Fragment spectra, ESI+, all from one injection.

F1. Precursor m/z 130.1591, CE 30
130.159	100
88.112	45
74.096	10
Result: Composition C8H20N+; not identified further. Class: Organonitrogen compounds. RT = 772 s.
Peak formulas, by exact mass: 130.159 C8H20N+ precursor | 88.112 C5H14N+ | 74.096 C4H12N+

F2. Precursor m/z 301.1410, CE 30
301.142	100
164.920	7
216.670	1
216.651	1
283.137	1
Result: Composition C16H22NaO4+; not identified further. This ion alone may not settle the call. RT = 771 s

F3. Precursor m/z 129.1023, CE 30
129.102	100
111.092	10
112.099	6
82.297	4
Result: Likely formula C6H12N2O ([M+H]+, ion C6H13N2O+). RT = 777 s.
Peak formulas, by exact mass: 129.102 C6H13N2O+ precursor | 111.092 C6H11N2+

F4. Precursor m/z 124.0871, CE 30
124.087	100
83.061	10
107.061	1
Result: Composition C6H10N3+; not identified further. This scan alone may not settle the call. RT = 774 s.
Peak formulas, by exact mass: 124.087 C6H10N3+ precursor | 107.061 C6H7N2+ | 83.061 C4H7N2+

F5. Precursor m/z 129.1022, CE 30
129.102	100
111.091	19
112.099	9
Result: Likely formula C6H12N2O ([M+H]+, ion C6H13N2O+). RT = 769 s.
Ranked candidates for C6H12N2O [M+H]+: 7% N-(3,4,5,6-tetrahydro-2H-azepin-7-yl)hydroxylamine, ONC1=NCCCCC1 | 7% 1-oxido-4-aza-1-azoniabicyclo[2.2.2]octane, [O-][N+]12CCN(CC1)CC2 | 86% not listed
Peak formulas, by exact mass: 129.102 C6H13N2O+ precursor | 111.091 C6H11N2+

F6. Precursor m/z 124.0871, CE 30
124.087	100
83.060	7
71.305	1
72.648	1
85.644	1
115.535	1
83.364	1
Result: Composition C6H10N3+; not identified further. This scan alone may not settle the call. RT = 780 s.
Peak formulas, by exact mass: 124.087 C6H10N3+ precursor | 83.060 C4H7N2+

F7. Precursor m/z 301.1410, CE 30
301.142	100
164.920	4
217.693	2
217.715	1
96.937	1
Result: Composition C16H22NaO4+; not identified further. This ion alone may not settle the call. RT = 774 s

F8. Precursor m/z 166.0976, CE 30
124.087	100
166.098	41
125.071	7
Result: Likely formula C8H11N3O ([M+H]+, ion C8H12N3O+). RT = 778 s.
Peak formulas, by exact mass: 166.098 C8H12N3O+ precursor | 125.071 C6H9N2O+ | 124.087 C6H10N3+

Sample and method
Organism: Homo sapiens
Instrument: Thermo Q Exactive HF hybrid Orbitrap
Time: 6 days
Material: iPSC-derived cardiomyocytes
Treatment: fatty acid supplementation
Mass range: lowmz
Method: reversed phase C18, positive mode
Genotype: HADHA knockout
Data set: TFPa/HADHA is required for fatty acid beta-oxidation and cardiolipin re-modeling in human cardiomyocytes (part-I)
